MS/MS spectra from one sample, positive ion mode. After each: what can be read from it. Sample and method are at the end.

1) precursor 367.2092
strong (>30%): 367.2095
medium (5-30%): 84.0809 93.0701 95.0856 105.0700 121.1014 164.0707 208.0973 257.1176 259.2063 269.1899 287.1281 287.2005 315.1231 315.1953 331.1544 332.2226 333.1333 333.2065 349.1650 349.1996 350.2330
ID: Mass differences fit H2O to 349.1996. Small ions: 121.1014 C9H13+, 105.0700 C8H9+, 95.0856 C7H11+, 93.0701 C7H9+, 84.0809 C5H10N+. Retention time: 206 s.

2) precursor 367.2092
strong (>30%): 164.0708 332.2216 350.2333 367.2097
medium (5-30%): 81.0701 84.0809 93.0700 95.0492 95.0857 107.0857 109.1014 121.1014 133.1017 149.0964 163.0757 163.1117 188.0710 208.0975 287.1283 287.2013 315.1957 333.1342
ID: Small ions: 163.1117 C11H15O+, 149.0964 C10H13O+, 133.1017 C10H13+, 121.1014 C9H13+, 109.1014 C8H13+, 107.0857 C8H11+, 95.0857 C7H11+, 95.0492 C6H7O+, 93.0700 C7H9+, 84.0809 C5H10N+, 81.0701 C6H9+. Retention time: 207 s.

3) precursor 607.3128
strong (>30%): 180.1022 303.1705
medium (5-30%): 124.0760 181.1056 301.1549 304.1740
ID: Ion formula probably C33H43N4O7+. Likely class: Tetrapyrroles and derivatives. Confidence 0.89. Retention time: 208 s.
Peaks:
- m/z 303.1705 C17H23N2O3+
- m/z 301.1549 C17H21N2O3+
- m/z 180.1022 C10H14NO2+
- m/z 124.0760 C7H10NO+

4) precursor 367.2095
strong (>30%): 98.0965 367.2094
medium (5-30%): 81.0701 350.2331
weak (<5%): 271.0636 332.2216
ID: The ion is C18H32NaO6+. Another ion of the same compound would help confirm this. Much of the strong signal is not assigned to this ion. Retention time: 220 s.

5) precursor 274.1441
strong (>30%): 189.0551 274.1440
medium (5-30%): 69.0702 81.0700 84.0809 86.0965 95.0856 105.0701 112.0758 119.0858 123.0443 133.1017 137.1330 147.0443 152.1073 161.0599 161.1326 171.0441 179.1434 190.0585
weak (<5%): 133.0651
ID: Tentatively O=C(C=CC=Cc1ccc(O)c(O)c1)N1CCCCC1 (C16H19NO3, [M+H]+). Confidence 0.63. Retention time: 233 s.
Possible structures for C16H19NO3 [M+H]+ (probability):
- 0.63 O=C(C=CC=Cc1ccc(O)c(O)c1)N1CCCCC1
- 0.37 none of these
Peaks:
- m/z 274.1440 precursor
- m/z 189.0551 C11H9O3+ (C5H11N lost)
- m/z 171.0441 C11H7O2+ (C5H13NO lost)
- m/z 161.1326 C12H17+ (C4H3NO3 lost)
- m/z 161.0599 C10H9O2+ (C6H11NO lost)
- m/z 152.1073 C9H14NO+ (C7H6O2 lost)
- m/z 147.0443 C9H7O2+ (C7H13NO lost)
- m/z 137.1330 C10H17+ (C6H3NO3 lost)
- m/z 133.1017 C10H13+ (C6H7NO3 lost)
- m/z 133.0651 C9H9O+ (C7H11NO2 lost)
- m/z 123.0443 C7H7O2+ (C9H13NO lost)
- m/z 119.0858 C9H11+ (C7H9NO3 lost)
- m/z 112.0758 C6H10NO+ (C10H10O2 lost)
- m/z 105.0701 C8H9+ (C8H11NO3 lost)
- m/z 95.0856 C7H11+ (C9H9NO3 lost)
- m/z 86.0965 C5H12N+ (C11H8O3 lost)
- m/z 84.0809 C5H10N+ (C11H10O3 lost)
- m/z 81.0700 C6H9+ (C10H11NO3 lost)
- m/z 69.0702 C5H9+

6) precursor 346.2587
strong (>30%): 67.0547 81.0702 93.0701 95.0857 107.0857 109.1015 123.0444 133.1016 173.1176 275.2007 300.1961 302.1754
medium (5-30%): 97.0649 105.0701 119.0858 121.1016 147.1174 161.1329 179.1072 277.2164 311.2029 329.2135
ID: Likely formula C18H32O5 ([M+NH4]+, ion C18H36NO5+). A better scan would help confirm this. Confidence 0.92. Retention time: 241 s.
Peaks:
- m/z 275.2007 C18H27O2+ (H9NO3 lost)
- m/z 179.1072 C11H15O2+ (C7H21NO3 lost)
- m/z 173.1176 C9H17O3+ (C9H19NO2 lost)
- m/z 161.1329 C12H17+ (C6H19NO5 lost)
- m/z 147.1174 C11H15+ (C7H21NO5 lost)
- m/z 133.1016 C10H13+
- m/z 123.0444 C7H7O2+
- m/z 121.1016 C9H13+
- m/z 119.0858 C9H11+
- m/z 109.1015 C8H13+
- m/z 107.0857 C8H11+
- m/z 105.0701 C8H9+
- m/z 97.0649 C6H9O+
- m/z 95.0857 C7H11+
- m/z 93.0701 C7H9+
- m/z 81.0702 C6H9+
- m/z 67.0547 C5H7+

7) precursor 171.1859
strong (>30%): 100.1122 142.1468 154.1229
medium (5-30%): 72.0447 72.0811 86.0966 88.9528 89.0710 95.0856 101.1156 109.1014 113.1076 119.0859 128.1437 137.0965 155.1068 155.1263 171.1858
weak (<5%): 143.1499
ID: Likely formula C10H22N2 ([M+H]+, ion C10H23N2+). Confidence 0.82. Retention time: 245 s.
Peaks:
- m/z 171.1858 precursor
- m/z 128.1437 C8H18N+ (C2H5N lost)
- m/z 113.1076 C6H13N2+ (C4H10 lost)
- m/z 100.1122 C6H14N+ (C4H9N lost)
- m/z 86.0966 C5H12N+ (C5H11N lost)
- m/z 72.0811 C4H10N+ (C6H13N lost)

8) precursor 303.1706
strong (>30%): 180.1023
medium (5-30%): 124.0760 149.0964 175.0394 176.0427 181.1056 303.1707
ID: Ion formula probably C17H23N2O3+. Confidence 0.53. Retention time: 249 s.
Peaks:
- m/z 303.1707 precursor
- m/z 180.1023 C10H14NO2+ (C7H9NO lost)
- m/z 175.0394 C10H7O3+ (C7H16N2 lost)
- m/z 149.0964 C10H13O+ (C7H10N2O2 lost)
- m/z 124.0760 C7H10NO+ (C10H13NO2 lost)

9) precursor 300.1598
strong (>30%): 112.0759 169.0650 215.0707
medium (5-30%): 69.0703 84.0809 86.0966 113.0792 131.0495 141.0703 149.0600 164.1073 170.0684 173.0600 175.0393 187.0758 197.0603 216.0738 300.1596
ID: Tentatively O=C(C=CC=CC=Cc1ccc(O)c(O)c1)N1CCCCC1 (C18H21NO3, [M+H]+). Confidence 0.56. Retention time: 252 s.
Possible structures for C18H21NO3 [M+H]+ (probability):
- 0.56 O=C(C=CC=CC=Cc1ccc(O)c(O)c1)N1CCCCC1
- 0.44 none of these
Peaks:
- m/z 300.1596 precursor
- m/z 215.0707 C13H11O3+ (C5H11N lost)
- m/z 197.0603 C13H9O2+ (C5H13NO lost)
- m/z 187.0758 C12H11O2+ (C6H11NO lost)
- m/z 175.0393 C10H7O3+ (C8H15N lost)
- m/z 173.0600 C11H9O2+ (C7H13NO lost)
- m/z 169.0650 C12H9O+ (C6H13NO2 lost)
- m/z 164.1073 C10H14NO+ (C8H8O2 lost)
- m/z 149.0600 C9H9O2+ (C9H13NO lost)
- m/z 141.0703 C11H9+ (C7H13NO3 lost)
- m/z 131.0495 C9H7O+ (C9H15NO2 lost)
- m/z 112.0759 C6H10NO+ (C12H12O2 lost)
- m/z 86.0966 C5H12N+
- m/z 84.0809 C5H10N+
- m/z 69.0703 C5H9+

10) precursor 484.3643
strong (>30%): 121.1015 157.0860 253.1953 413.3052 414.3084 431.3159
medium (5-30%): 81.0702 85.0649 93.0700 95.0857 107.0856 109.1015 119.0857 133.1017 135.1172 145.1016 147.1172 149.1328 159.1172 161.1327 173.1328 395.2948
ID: [M+NH4]+ of C27H46O6; probably CC(CCC(O)C(C)C(=O)O)C1CCC2C3C(O)CC4CC(O)CCC4(C)C3CC(O)C12C or a near isomer. Likely class: Steroids and steroid derivatives. Confidence 0.84. Retention time: 255 s.
Possible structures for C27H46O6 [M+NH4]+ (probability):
- 0.30 CC(CCC(O)C(C)C(=O)O)C1CCC2C3C(O)CC4CC(O)CCC4(C)C3CC(O)C12C
- 0.06 CC(CCC(O)C(C)C(=O)O)C1C(O)CC2C3C(O)CC4CC(O)CCC4(C)C3CCC21C
- 0.04 CCC1C(O)C2C(CC(O)C3(C)C(C(C)CC(CO)C(=O)O)CCC23)C2(C)CCC(O)CC12
- 0.03 CC(CCC(O)C(C)C(=O)O)C1CCC2C3CC(O)C4CC(O)CCC4(C)C3CC(O)C12C
- 0.57 none of these
Peaks:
- m/z 431.3159 C27H43O4+ (2 H2O + NH3 lost)
- m/z 413.3052 C27H41O3+ (H9NO3 lost)
- m/z 395.2948 C27H39O2+ (H11NO4 lost)
- m/z 253.1953 C19H25+
- m/z 173.1328 C13H17+
- m/z 161.1327 C12H17+
- m/z 159.1172 C12H15+
- m/z 157.0860 C8H13O3+
- m/z 149.1328 C11H17+
- m/z 147.1172 C11H15+
- m/z 145.1016 C11H13+
- m/z 135.1172 C10H15+
- m/z 133.1017 C10H13+
- m/z 121.1015 C9H13+
- m/z 119.0857 C9H11+
- m/z 109.1015 C8H13+
- m/z 107.0856 C8H11+
- m/z 95.0857 C7H11+
- m/z 93.0700 C7H9+
- m/z 85.0649 C5H9O+
- m/z 81.0702 C6H9+

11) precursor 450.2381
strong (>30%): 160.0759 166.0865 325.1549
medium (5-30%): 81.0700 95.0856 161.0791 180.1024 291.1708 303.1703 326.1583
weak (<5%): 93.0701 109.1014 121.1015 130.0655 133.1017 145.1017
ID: Small ions: 95.0856 C7H11+, 81.0700 C6H9+. Retention time: 256 s.

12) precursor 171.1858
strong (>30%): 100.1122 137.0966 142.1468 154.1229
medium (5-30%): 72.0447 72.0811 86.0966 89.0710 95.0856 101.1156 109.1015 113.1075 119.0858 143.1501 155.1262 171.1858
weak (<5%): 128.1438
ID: Likely formula C10H22N2 ([M+H]+, ion C10H23N2+). Confidence 0.88. Retention time: 263 s.
Peaks:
- m/z 171.1858 precursor
- m/z 128.1438 C8H18N+ (C2H5N lost)
- m/z 113.1075 C6H13N2+ (C4H10 lost)
- m/z 100.1122 C6H14N+ (C4H9N lost)
- m/z 86.0966 C5H12N+ (C5H11N lost)
- m/z 72.0811 C4H10N+ (C6H13N lost)

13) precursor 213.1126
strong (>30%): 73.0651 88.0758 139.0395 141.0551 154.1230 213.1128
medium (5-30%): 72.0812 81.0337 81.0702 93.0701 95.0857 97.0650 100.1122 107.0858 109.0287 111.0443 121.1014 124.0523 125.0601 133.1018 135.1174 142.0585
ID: Ion formula probably C11H17O4+. Confidence 0.63. Retention time: 273 s.
Peaks:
- m/z 213.1128 precursor
- m/z 141.0551 C7H9O3+ (C4H8O lost)
- m/z 139.0395 C7H7O3+ (C4H10O lost)
- m/z 135.1174 C10H15+ (CH2O4 lost)
- m/z 133.1018 C10H13+ (CH4O4 lost)
- m/z 125.0601 C7H9O2+ (C4H8O2 lost)
- m/z 124.0523 C7H8O2+•
- m/z 121.1014 C9H13+ (C2H4O4 lost)
- m/z 111.0443 C6H7O2+ (C5H10O2 lost)
- m/z 109.0287 C6H5O2+ (C5H12O2 lost)
- m/z 107.0858 C8H11+ (C3H6O4 lost)
- m/z 97.0650 C6H9O+ (C5H8O3 lost)
- m/z 95.0857 C7H11+ (C4H6O4 lost)
- m/z 93.0701 C7H9+ (C4H8O4 lost)
- m/z 81.0702 C6H9+ (C5H8O4 lost)
- m/z 81.0337 C5H5O+ (C6H12O3 lost)
- m/z 73.0651 C4H9O+ (C7H8O3 lost)

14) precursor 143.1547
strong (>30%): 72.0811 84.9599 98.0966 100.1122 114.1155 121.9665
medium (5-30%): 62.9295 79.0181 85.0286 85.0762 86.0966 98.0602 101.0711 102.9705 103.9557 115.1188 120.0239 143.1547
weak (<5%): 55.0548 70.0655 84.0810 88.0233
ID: Likely formula C8H18N2 ([M+H]+, ion C8H19N2+). Confidence 0.79. Retention time: 274 s.
Peaks:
- m/z 143.1547 precursor
- m/z 100.1122 C6H14N+ (C2H5N lost)
- m/z 98.0966 C6H12N+ (C2H7N lost)
- m/z 86.0966 C5H12N+ (C3H7N lost)
- m/z 85.0762 C4H9N2+ (C4H10 lost)
- m/z 84.0810 C5H10N+ (C3H9N lost)
- m/z 72.0811 C4H10N+ (C4H9N lost)
- m/z 70.0655 C4H8N+ (C4H11N lost)
- m/z 55.0548 C4H7+ (C4H12N2 lost)

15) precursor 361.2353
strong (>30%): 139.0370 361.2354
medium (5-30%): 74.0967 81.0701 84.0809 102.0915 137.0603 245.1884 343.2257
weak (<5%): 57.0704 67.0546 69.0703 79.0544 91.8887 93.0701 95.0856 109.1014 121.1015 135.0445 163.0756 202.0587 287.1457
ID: Mass differences fit H2O to 343.2257. Small ions: 137.0603 C8H9O2+, 121.1015 C9H13+, 109.1014 C8H13+, 102.0915 C5H12NO+, 95.0856 C7H11+, 93.0701 C7H9+, 84.0809 C5H10N+, 81.0701 C6H9+, 79.0544 C6H7+, 74.0967 C4H12N+, 69.0703 C5H9+, 67.0546 C5H7+, 57.0704 C4H9+. Retention time: 276 s.

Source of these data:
Organism: Homo sapiens
Acquired on: Q Exactive
Study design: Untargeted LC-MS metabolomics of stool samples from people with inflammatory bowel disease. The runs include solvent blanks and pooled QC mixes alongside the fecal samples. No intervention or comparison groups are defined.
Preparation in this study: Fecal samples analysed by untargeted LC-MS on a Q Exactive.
Material: feces
Clinical group: inflammatory bowel disease
Title: IBD Stool Samples Metabolomics
